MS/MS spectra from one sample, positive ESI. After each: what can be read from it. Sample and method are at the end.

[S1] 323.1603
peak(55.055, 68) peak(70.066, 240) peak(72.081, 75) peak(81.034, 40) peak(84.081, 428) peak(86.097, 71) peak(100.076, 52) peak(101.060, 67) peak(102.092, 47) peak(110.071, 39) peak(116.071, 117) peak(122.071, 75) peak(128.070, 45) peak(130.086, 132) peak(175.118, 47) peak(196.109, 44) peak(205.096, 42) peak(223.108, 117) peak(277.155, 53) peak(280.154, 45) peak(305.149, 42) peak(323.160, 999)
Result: Mass differences fit CH2O2 to 277.155. Ranked ion formulas (unconfirmed): C16H23N2O5+ (88% of fragment height). The first would be C16H22N2O5 as [M+H]+. If C16H23N2O5+: fragment formulas: 305.149 C16H21N2O4+, 280.154 C15H22NO4+, 277.155 C15H21N2O3+, 223.108 C11H15N2O3+, 205.096 C11H13N2O2+, 130.086 C6H12NO2+, 128.070 C6H10NO2+, 116.071 C5H10NO2+, 102.092 C5H12NO+, 101.060 C5H9O2+, 100.076 C5H10NO+, 86.097 C5H12N+, 84.081 C5H10N+, 81.034 C5H5O+, 72.081 C4H10N+, 70.066 C4H8N+, 55.055 C4H7+. Elutes at 0.5 min.

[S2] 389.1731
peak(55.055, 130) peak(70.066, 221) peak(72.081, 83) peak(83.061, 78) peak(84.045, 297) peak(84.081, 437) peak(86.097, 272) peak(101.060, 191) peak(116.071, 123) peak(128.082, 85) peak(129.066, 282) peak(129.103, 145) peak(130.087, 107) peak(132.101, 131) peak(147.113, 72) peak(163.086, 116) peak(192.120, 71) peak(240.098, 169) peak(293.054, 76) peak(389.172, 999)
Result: Low-mass fragments fit 147.113 C6H15N2O2+, 130.087 C6H12NO2+, 129.103 C6H13N2O+, 129.066 C5H9N2O2+, 128.082 C5H10N3O+, 116.071 C5H10NO2+, 101.060 C5H9O2+, 86.097 C5H12N+, 84.081 C5H10N+, 84.045 C4H6NO+, 83.061 C4H7N2+, 72.081 C4H10N+, 70.066 C4H8N+, 55.055 C4H7+. Often a marker: 86.097 (leucine or isoleucine immonium), 84.081 (lysine or pipecolate immonium), 84.045 (glutamate or glutamine fragment); isomers are possible. Ranked ion formulas (unconfirmed): C17H29N2O6S+ (89% of fragment height); C20H26ClN4O2+ (87% of fragment height). Elutes at 0.7 min.

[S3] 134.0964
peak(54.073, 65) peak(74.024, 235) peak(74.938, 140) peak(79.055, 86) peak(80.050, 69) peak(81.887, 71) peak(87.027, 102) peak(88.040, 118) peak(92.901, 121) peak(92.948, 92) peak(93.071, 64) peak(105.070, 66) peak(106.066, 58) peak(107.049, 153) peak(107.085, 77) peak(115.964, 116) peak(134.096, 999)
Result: Best ion formula, uncertain: C9H12N+. Another ion of the same compound would help confirm this. Elutes at 0.7 min.

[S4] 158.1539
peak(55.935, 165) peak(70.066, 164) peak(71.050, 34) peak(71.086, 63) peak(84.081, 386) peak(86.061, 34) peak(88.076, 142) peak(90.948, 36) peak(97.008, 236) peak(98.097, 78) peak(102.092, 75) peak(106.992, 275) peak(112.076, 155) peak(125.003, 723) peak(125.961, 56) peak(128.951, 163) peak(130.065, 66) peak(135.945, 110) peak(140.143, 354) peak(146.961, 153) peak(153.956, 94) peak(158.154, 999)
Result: Best ion formula, uncertain: C9H20NO+. Elutes at 0.8 min.

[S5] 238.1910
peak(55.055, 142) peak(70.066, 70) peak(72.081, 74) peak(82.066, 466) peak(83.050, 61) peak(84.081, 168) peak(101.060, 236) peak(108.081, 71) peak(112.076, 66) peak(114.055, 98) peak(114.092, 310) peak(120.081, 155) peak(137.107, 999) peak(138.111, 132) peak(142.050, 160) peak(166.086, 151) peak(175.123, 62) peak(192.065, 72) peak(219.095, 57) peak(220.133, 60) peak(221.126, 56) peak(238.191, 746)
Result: Low-mass fragments fit 137.107 C8H13N2+, 120.081 C8H10N+, 114.092 C6H12NO+, 112.076 C6H10NO+, 108.081 C7H10N+, 84.081 C5H10N+, 83.050 C5H7O+, 82.066 C5H8N+, 72.081 C4H10N+, 70.066 C4H8N+. Often a marker: 120.081 (phenylalanine immonium), 84.081 (lysine or pipecolate immonium); isomers are possible. Ranked ion formulas (unconfirmed): C13H24N3O+ (60% of fragment height). Elutes at 0.9 min.

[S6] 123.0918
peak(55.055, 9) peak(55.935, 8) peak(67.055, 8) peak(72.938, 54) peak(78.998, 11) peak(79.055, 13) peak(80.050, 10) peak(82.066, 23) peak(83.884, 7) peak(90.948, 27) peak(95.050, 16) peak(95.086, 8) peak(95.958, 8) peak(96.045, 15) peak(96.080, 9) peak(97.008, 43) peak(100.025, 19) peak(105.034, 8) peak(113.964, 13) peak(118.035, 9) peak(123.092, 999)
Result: Best ion formula, uncertain: C7H11N2+. Elutes at 1.6 min.

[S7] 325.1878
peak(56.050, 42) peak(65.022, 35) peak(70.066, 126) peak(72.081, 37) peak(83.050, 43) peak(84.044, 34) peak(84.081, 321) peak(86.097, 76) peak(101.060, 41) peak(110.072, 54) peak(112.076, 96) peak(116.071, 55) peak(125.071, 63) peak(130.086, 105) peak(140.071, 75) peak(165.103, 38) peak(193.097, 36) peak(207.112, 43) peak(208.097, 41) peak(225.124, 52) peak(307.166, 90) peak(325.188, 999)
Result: Low-mass fragments fit 165.103 C9H13N2O+, 140.071 C7H10NO2+, 130.086 C6H12NO2+, 125.071 C6H9N2O+, 116.071 C5H10NO2+, 112.076 C6H10NO+, 101.060 C5H9O2+, 84.081 C5H10N+, 84.044 C4H6NO+, 83.050 C5H7O+, 72.081 C4H10N+, 70.066 C4H8N+. Often a marker: 84.081 (lysine or pipecolate immonium), 70.066 (proline immonium); isomers are possible. Elutes at 2.1 min.

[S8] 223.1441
peak(84.081, 999)(C5H10N+) peak(94.066, 151)(C6H8N+) peak(103.935, 68) peak(112.961, 64) peak(120.081, 141)(C8H10N+) peak(130.086, 185)(C6H12NO2+) peak(134.097, 90)(C9H12N+) peak(148.109, 78) peak(162.127, 389)(C11H16N+) peak(176.981, 96) peak(178.122, 126)(C11H16NO+) peak(199.996, 161) peak(223.145, 405)(precursor)
Result: Best ion formula, uncertain: C12H19N2O2+. This spectrum alone may not be enough to confirm it. Estimated probability 0.84. Elutes at 2.2 min.
Candidates for C12H19N2O2 [M]+, with the chance of each: 2-amino-6-(3-methylpyridin-1-ium-1-yl)hexanoic acid, Cc1ccc[n+](CCCCC(N)C(=O)O)c1, p=0.27; Cc1cc[n+](CCCCC(N)C(=O)O)cc1 (in silico), p=0.09; not listed, p=0.64

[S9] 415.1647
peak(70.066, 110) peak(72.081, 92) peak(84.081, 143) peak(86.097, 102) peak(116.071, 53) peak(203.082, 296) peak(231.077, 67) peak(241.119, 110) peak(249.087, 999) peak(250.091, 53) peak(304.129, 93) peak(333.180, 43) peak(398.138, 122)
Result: Mass differences fit NH3 to 398.138. Low-mass fragments fit 116.071 C5H10NO2+, 86.097 C5H12N+, 84.081 C5H10N+, 72.081 C4H10N+. Ranked ion formulas (unconfirmed): C17H27N4O6S+ (88% of fragment height). Elutes at 2.2 min.

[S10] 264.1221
peak(55.055, 57)(C4H7+) peak(70.066, 999)(C4H8N+) peak(71.069, 77) peak(84.081, 170)(C5H10N+) peak(86.097, 54)(C5H12N+) peak(101.060, 47)(C5H9O2+) peak(116.071, 552)(C5H10NO2+) peak(117.074, 58) peak(120.081, 561)(C8H10N+) peak(121.084, 82) peak(133.032, 46) peak(133.077, 53) peak(164.070, 236)(C9H10NO2+) peak(190.214, 51) peak(264.119, 273)
Result: Likely formula C14H17NO4 ([M+H]+, ion C14H18NO4+). Estimated probability 0.82. Elutes at 2.3 min.

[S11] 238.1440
peak(51.032, 49) peak(70.066, 79)(C4H8N+) peak(84.081, 375)(C5H10N+) peak(85.950, 57) peak(101.060, 65)(C5H9O2+) peak(144.081, 999)(C10H10N+) peak(148.113, 72)(C10H14N+) peak(175.123, 329) peak(192.102, 79)(C11H14NO2+) peak(193.133, 235) peak(203.117, 159) peak(208.133, 75)(C12H18NO2+) peak(210.111, 76) peak(218.155, 64) peak(220.133, 284)(C13H18NO2+) peak(221.054, 73) peak(221.128, 347) peak(238.143, 549)(precursor)
Result: Best ion formula, uncertain: C13H20NO3+. This scan alone may not settle the call. Estimated probability 0.73. Elutes at 2.5 min.

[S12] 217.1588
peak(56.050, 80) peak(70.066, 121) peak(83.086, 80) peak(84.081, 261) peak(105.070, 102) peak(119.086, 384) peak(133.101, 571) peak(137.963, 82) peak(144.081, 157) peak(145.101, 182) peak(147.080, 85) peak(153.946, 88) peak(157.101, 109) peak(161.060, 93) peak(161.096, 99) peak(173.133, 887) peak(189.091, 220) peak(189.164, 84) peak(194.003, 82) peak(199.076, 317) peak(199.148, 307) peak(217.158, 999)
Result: Mass differences fit C4H8 to 161.096. Low-mass fragments fit 173.133 C13H17+, 145.101 C11H13+, 144.081 C10H10N+, 133.101 C10H13+, 119.086 C9H11+, 105.070 C8H9+, 83.086 C6H11+. Elutes at 2.6 min.

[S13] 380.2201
peak(74.061, 79)(C3H8NO+) peak(84.081, 49)(C5H10N+) peak(86.097, 212)(C5H12N+) peak(101.071, 164)(C4H9N2O+) peak(120.081, 45)(C8H10N+) peak(142.123, 75)(C8H16NO+) peak(143.118, 41)(C7H15N2O+) peak(187.144, 999)(C9H19N2O2+) peak(188.147, 53) peak(215.139, 145)(C10H19N2O3+)
Result: Best ion formula, uncertain: C16H34N3O5S+. Another ion of the same compound would help confirm this. Estimated probability 0.79. Elutes at 2.8 min.

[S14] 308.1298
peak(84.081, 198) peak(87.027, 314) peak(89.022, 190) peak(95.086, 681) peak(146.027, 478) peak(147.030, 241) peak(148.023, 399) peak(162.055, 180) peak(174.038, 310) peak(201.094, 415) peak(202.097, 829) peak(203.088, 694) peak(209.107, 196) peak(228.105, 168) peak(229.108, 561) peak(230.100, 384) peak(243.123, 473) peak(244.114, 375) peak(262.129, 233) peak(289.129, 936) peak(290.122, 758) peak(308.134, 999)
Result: Mass differences fit CH2O2 + H2O to 244.114. Low-mass fragments fit 95.086 C7H11+, 84.081 C5H10N+. Often a marker: 84.081 (lysine or pipecolate immonium); isomers are possible. Elutes at 3.1 min.

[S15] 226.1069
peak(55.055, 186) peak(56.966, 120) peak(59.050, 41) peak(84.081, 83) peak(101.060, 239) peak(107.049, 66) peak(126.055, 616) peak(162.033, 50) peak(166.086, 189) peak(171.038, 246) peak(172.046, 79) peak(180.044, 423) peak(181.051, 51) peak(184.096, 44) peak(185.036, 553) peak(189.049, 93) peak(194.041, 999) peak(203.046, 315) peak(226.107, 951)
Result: Best ion formula, uncertain: C11H16NO4+. Much of the strong signal is not assigned to this ion. Elutes at 3.4 min.

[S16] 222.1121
peak(55.055, 105)(C4H7+) peak(67.055, 41)(C5H7+) peak(69.071, 93)(C5H9+) peak(79.055, 50)(C6H7+) peak(83.050, 62)(C5H7O+) peak(88.885, 42) peak(93.070, 67)(C7H9+) peak(101.060, 82)(C5H9O2+) peak(105.070, 50)(C8H9+) peak(122.060, 143)(C7H8NO+) peak(123.044, 749)(C7H7O2+) peak(124.048, 119) peak(137.060, 67)(C8H9O2+) peak(149.060, 155)(C9H9O2+) peak(161.060, 422)(C10H9O2+) peak(162.063, 102) peak(162.092, 63)(C10H12NO+) peak(175.075, 97)(C11H11O2+) peak(186.859, 38) peak(203.106, 832) peak(204.110, 232) peak(222.112, 999)(precursor)
Result: Composition C12H16NO3+; not identified further. Estimated probability 0.98. Elutes at 3.7 min.

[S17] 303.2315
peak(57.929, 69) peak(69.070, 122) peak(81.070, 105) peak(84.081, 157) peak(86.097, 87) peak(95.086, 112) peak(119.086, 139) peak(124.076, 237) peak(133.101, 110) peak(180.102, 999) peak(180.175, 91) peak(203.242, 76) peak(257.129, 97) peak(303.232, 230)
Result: Low-mass fragments fit 133.101 C10H13+, 95.086 C7H11+, 86.097 C5H12N+, 84.081 C5H10N+, 81.070 C6H9+, 69.070 C5H9+. Often a marker: 84.081 (lysine or pipecolate immonium); isomers are possible. Elutes at 3.8 min.

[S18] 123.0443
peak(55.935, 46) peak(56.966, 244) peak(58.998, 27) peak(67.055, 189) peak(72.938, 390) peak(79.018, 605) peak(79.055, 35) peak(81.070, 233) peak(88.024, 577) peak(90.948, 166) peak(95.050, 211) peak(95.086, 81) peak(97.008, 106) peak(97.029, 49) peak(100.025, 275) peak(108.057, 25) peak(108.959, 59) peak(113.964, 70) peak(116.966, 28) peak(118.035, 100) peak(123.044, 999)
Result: Likely formula C7H6O2 ([M+H]+, ion C7H7O2+). Elutes at 4.2 min.

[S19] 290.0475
peak(58.996, 70)(C2H3S+) peak(78.086, 64) peak(81.070, 63) peak(134.980, 74) peak(159.043, 77) peak(186.055, 132)(C11H8NO2+) peak(210.055, 330)(C13H8NO2+) peak(222.178, 65) peak(228.232, 161) peak(244.043, 999)(C13H10NO2S+) peak(245.045, 90) peak(290.048, 638)(precursor)
Result: Best ion formula, uncertain: C14H12NO4S+. Estimated probability 0.65. Elutes at 4.3 min.

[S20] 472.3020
peak(263.081, 75) peak(281.093, 42) peak(309.088, 44) peak(431.276, 999)(C24H40NaO5+) peak(432.279, 121) peak(472.304, 132)(precursor)
Result: Best ion formula, uncertain: C26H43NNaO5+. Another ion of the same compound would help confirm this. Estimated probability 0.56. Elutes at 4.6 min.

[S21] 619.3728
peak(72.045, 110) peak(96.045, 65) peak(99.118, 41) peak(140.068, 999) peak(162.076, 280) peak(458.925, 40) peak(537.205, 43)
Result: Low-mass fragments fit 96.045 C5H6NO+, 72.045 C3H6NO+. Elutes at 4.8 min.

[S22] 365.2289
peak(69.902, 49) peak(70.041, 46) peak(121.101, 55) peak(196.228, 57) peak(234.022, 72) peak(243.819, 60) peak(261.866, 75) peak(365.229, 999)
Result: Best ion formula, uncertain: C19H34NaO5+. Another ion of the same compound would help confirm this. Elutes at 5.0 min.

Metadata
Organism or sample type: Rattus norvegicus
Acquired on: Q Exactive
Preparation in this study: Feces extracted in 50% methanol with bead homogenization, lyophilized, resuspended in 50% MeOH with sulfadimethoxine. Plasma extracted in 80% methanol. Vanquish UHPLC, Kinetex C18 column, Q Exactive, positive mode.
Extract: methanol-water methanol-water (1:1)
Method: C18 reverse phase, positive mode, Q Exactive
Material: feces
Strain: Sprague Dawley
Treatment: prebiotic diet (GOS and polydextrose)
Time: time point 1
Latitude and longitude as deposited: 42.06 N, 87.67 W
Title: ONR Primary - Stool and Plasma
